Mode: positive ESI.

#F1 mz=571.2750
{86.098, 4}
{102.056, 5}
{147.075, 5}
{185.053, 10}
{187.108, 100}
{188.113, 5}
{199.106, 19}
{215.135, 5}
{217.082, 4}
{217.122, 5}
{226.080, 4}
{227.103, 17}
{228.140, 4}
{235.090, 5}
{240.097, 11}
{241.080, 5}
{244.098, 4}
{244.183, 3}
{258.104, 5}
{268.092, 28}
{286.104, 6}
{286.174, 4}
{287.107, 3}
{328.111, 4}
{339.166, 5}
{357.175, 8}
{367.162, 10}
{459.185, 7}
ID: Best ion formula, uncertain: C29H39N4O8+. This spectrum alone may not be enough to confirm it. Eluted at 1.4 min.
Peaks: 86.098: C5H12N+ | 102.056: C4H8NO2+ | 147.075: C5H11N2O3+ | 187.108: C8H15N2O3+ | 217.082: C8H13N2O5+ | 217.122: C14H17O2+ | 227.103: C10H15N2O4+ | 240.097: C10H14N3O4+ | 258.104: C17H12N3+ | 268.092: C11H14N3O5+ | 328.111: C13H18N3O7+ | 339.166: C15H23N4O5+ | 357.175: C15H25N4O6+

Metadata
Mass spectrometer: maXis
Time: 12 h
Treatment: Cholic acid
Setting: bioreactor
Title: Bile Acid Bioreactor Samples
